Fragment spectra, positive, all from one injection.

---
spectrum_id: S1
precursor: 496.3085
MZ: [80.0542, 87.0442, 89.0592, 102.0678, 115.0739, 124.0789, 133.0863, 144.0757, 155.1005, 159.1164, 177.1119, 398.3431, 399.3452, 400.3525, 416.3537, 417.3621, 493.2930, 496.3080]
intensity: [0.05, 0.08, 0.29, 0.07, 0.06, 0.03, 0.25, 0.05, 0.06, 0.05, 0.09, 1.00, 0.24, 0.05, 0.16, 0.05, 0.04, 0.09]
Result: Likely formula C27H45NO5S ([M+H]+, ion C27H46NO5S+). Likely class: Steroids and steroid derivatives. Eluted at 165 s.
Annotated peaks: 496.3080: precursor; 416.3537: C27H46NO2+ (loss of SO3); 398.3431: C27H44NO+ (loss of H2O4S); 159.1164: C12H15+; 87.0442: C4H7O2+
Ranked candidates for C27H45NO5S [M+H]+: CC(C)CCCC(C)C1CCC2C3CC(=NO)C4=CC(OS(=O)(=O)O)CCC4(C)C3CCC12C (15%); other (85%)

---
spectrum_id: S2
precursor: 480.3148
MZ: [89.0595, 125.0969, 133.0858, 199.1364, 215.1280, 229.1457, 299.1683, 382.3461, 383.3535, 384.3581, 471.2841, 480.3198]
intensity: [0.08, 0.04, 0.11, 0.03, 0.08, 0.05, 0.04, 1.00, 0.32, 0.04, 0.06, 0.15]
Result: Fragments with one fitting formula: 89.0595 C4H9O2+. Ranked ion formulas (unconfirmed): C27H46NO4S+ (score 0.47, explains 70%). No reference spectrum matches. Eluted at 176 s.

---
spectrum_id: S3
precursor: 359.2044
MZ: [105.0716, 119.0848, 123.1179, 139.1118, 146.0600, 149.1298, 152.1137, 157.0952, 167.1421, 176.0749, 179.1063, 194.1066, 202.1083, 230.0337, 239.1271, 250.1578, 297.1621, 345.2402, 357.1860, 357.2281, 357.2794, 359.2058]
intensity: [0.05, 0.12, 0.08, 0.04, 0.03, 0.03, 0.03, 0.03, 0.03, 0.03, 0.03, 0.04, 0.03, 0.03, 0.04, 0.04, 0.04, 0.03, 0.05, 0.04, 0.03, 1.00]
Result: Fragments with one fitting formula: 119.0848 C9H11+. No confident formula. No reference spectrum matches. Eluted at 177 s.

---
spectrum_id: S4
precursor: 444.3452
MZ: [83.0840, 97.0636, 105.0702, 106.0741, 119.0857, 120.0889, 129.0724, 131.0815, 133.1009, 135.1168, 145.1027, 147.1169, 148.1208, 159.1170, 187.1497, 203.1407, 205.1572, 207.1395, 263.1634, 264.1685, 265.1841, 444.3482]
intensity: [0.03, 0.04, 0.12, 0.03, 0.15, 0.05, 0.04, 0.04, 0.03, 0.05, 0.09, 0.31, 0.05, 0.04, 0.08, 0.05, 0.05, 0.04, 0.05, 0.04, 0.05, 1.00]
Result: Fragments with one fitting formula: 159.1170 C12H15+, 147.1169 C11H15+, 135.1168 C10H15+, 133.1009 C10H13+, 119.0857 C9H11+, 105.0702 C8H9+. No confident formula. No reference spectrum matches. Eluted at 201 s.

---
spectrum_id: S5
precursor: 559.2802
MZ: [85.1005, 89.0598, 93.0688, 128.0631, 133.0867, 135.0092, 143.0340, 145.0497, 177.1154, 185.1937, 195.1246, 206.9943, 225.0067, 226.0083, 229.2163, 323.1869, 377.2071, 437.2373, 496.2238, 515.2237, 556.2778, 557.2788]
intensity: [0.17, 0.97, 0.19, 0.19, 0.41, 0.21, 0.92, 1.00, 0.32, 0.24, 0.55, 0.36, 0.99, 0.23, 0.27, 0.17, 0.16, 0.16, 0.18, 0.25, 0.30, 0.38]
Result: Fragments with one fitting formula: 133.0867 C6H13O3+, 89.0598 C4H9O2+, 85.1005 C6H13+. No confident formula. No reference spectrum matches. Eluted at 201 s.

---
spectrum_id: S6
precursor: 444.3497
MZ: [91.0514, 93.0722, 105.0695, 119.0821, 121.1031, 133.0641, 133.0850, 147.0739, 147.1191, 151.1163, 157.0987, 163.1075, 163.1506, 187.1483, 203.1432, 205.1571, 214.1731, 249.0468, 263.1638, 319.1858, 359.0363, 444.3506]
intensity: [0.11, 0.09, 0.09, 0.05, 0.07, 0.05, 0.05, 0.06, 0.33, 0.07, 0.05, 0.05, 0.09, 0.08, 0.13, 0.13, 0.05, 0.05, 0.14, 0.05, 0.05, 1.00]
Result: Fragments with one fitting formula: 163.1075 C6H15N2O3+, 105.0695 C8H9+. No confident formula. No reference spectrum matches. Eluted at 202 s.

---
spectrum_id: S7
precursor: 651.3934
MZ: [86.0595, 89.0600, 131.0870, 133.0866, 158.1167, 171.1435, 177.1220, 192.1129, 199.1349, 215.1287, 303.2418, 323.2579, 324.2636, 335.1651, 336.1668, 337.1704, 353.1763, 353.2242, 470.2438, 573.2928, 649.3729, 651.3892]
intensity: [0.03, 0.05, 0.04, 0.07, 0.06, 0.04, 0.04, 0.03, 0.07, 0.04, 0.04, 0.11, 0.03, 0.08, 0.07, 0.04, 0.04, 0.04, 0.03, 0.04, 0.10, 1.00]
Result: Ion formula C30H60NaO13+; adduct and structure open. Another ion of the same compound would help confirm this. Eluted at 210 s.

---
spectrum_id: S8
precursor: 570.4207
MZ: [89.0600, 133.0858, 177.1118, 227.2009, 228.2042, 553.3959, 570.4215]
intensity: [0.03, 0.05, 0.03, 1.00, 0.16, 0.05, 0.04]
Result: [M+NH4]+ of C28H56O10; probably CCCCCCCCCCCC(=O)OCCOCCOCCOCCOCCOCCOCCOCCO or a near isomer. Likely class: Fatty Acyls. Eluted at 276 s.
Annotated peaks: 570.4215: precursor; 553.3959: C28H57O10+ (loss of NH3); 227.2009: C14H27O2+; 133.0858: C6H13O3+
Ranked candidates for C28H56O10 [M+NH4]+: CCCCCCCCCCCC(=O)OCCOCCOCCOCCOCCOCCOCCOCCO (76%); other (24%)

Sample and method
Source: Homo sapiens
Mass spectrometer: maXis
Preparation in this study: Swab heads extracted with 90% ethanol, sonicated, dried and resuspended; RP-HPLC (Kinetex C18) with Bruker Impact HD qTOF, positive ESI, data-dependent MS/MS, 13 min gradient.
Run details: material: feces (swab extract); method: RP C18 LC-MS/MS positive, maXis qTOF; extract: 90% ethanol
Dataset: AMG 500 antibiotics 09222016
